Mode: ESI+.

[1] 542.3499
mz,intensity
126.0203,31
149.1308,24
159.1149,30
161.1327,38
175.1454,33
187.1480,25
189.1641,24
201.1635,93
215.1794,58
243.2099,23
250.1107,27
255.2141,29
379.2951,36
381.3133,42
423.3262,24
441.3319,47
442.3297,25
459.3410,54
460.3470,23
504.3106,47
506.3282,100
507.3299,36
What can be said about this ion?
Ion formula probably C29H52NO6S+. Class: Steroids and steroid derivatives. Confidence 0.67. RT 5.3 min.
Fragment ions: 126.0203 = C2H8NO3S+; 149.1308 = C11H17+; 161.1327 = C12H17+; 187.1480 = C14H19+; 189.1641 = C14H21+; 201.1635 = C15H21+; 215.1794 = C16H23+; 243.2099 = C18H27+; 250.1107 = C10H20NO4S+; 255.2141 = C16H31S+; 381.3133 = C27H41O+; 423.3262 = C26H47O2S+; 441.3319 = C29H45O3+; 442.3297 = C28H44NO3+; 506.3282 = C29H48NO4S+ loss of 2 H2O
Candidates for C29H51NO6S [M+H]+, with the chance of each: 3alpha,7alpha-dihydroxy-5beta-cholestan-26-oyl taurine, CC(CCCC(C)C1CCC2C3C(O)CC4CC(O)CCC4(C)C3CCC12C)C(=O)NCCS(=O)(=O)O, p=19%; other, p=81%

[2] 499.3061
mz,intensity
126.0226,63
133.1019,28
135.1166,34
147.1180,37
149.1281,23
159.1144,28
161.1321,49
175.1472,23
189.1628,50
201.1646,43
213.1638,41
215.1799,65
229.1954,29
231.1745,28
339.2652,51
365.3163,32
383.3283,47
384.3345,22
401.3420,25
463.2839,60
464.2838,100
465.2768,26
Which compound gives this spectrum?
Ion formula probably C27H47O6S+. Class: Steroids and steroid derivatives. Confidence 0.53. RT 5.4 min.
Fragment ions: 133.1019 = C10H13+; 135.1166 = C10H15+; 147.1180 = C11H15+; 161.1321 = C12H17+; 175.1472 = C13H19+; 189.1628 = C14H21+; 201.1646 = C15H21+; 213.1638 = C16H21+; 215.1799 = C16H23+; 229.1954 = C17H25+; 231.1745 = C16H23O+; 339.2652 = C24H35O+; 401.3420 = C27H45O2+ loss of H2O4S; 463.2839 = C27H43O4S+ loss of 2 H2O

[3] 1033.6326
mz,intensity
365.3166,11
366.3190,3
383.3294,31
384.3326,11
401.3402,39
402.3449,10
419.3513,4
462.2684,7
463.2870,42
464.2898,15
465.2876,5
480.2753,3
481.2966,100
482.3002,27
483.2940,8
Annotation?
Ion formula probably C54H97O14S2+. Class: Steroids and steroid derivatives. Confidence 0.83. RT 5.4 min.
Fragment ions: 365.3166 = C27H41+; 383.3294 = C27H43O+; 401.3402 = C27H45O2+

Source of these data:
Source given for the study: animalia
Acquired on: maXis
Preparation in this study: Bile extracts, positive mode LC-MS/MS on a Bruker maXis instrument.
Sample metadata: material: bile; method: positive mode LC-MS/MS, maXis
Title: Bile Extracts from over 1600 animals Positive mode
